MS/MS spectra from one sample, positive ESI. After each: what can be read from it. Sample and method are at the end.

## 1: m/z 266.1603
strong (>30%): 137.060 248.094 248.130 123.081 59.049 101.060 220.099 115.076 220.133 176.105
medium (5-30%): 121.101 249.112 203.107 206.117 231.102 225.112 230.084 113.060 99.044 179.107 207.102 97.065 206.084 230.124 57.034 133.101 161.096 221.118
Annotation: Composition C11H24NO6+; not identified further. This scan alone may not settle the call. It comes off at 227 s.

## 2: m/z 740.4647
strong (>30%): 89.060 [C4H9O2+] 133.086 [C6H13O3+]
medium (5-30%): 177.112 [C8H17O4+] 87.044 [C4H7O2+] 131.070 [C6H11O3+]
weak (<5%): 723.438 [C32H67O17+ (NH3 lost)] 221.138 [C10H21O5+] 175.097 740.466 [C32H70NO17+ (precursor)] 73.065
Annotation: [M+NH4]+ of C32H66O17, probably HO-PEG16-OH, OCCOCCOCCOCCOCCOCCOCCOCCOCCOCCOCCOCCOCCOCCOCCOCCO. (p = 0.84). It comes off at 228 s.
Structure candidates for C32H66O17 [M+NH4]+, most likely first: 0.84 HO-PEG16-OH, OCCOCCOCCOCCOCCOCCOCCOCCOCCOCCOCCOCCOCCOCCOCCOCCO; 0.16 not listed

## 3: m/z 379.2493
strong (>30%): 89.060 133.086
medium (5-30%): 177.112 102.068 80.055 221.139 362.223 73.028 [C3H5O2+] 155.099 124.081 199.125 87.044 [C4H7O2+]
weak (<5%): 146.094 243.153 361.128 164.104 58.042 361.166 73.065 265.165 315.123
Annotation: Tentative composition C22H35O5+. (p = 0.74). It comes off at 228 s.

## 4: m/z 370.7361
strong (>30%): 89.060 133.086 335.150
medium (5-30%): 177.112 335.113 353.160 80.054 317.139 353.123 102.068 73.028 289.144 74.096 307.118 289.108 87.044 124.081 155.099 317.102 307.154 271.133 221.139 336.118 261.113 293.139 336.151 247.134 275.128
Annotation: Small ions: 89.060 C4H9O2+, 87.044 C4H7O2+, 74.096 C4H12N+, 73.028 C3H5O2+. It comes off at 229 s.

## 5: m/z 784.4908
strong (>30%): 89.060 [C4H9O2+] 133.086 [C6H13O3+]
medium (5-30%): 177.112 [C8H17O4+] 87.044 [C4H7O2+] 131.070 [C6H11O3+]
weak (<5%): 221.138 [C10H21O5+] 175.097 [C8H15O4+] 767.463 117.091 73.065 784.490 [C34H74NO18+ (precursor)]
Annotation: [M+NH4]+ of C34H70O18, probably HO-PEG17-OH, OCCOCCOCCOCCOCCOCCOCCOCCOCCOCCOCCOCCOCCOCCOCCOCCOCCO. Class: Organooxygen compounds. (p = 0.87). It comes off at 232 s.
Structure candidates for C34H70O18 [M+NH4]+, most likely first: 0.87 HO-PEG17-OH, OCCOCCOCCOCCOCCOCCOCCOCCOCCOCCOCCOCCOCCOCCOCCOCCOCCO; 0.13 not listed

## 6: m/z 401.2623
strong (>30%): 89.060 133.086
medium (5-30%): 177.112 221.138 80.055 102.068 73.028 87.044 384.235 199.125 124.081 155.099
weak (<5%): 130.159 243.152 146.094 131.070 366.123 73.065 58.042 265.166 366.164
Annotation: Small ions: 89.060 C4H9O2+, 87.044 C4H7O2+, 73.028 C3H5O2+. It comes off at 232 s.

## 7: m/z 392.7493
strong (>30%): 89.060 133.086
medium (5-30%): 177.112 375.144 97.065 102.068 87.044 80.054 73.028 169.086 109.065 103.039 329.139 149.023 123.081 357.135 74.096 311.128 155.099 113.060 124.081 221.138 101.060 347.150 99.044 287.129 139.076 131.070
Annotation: Small ions: 103.039 C4H7O3+, 89.060 C4H9O2+, 87.044 C4H7O2+, 74.096 C4H12N+, 73.028 C3H5O2+. It comes off at 232 s.

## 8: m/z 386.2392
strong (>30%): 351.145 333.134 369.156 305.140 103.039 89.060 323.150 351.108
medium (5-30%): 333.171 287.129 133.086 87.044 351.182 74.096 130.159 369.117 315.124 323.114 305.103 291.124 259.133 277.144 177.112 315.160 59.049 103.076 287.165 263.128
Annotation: Tentative composition C16H36NO9+. This scan alone may not settle the call. Much of the strong signal is not assigned to this ion. It comes off at 233 s.

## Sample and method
Study organism: Cyanobacteria
Mass spectrometer: Q Exactive
Study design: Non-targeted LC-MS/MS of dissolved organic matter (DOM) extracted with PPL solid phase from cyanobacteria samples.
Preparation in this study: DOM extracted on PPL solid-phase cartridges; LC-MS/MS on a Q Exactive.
Extract: PPL solid phase extraction
Material: dissolved organic matter PPL extract
Data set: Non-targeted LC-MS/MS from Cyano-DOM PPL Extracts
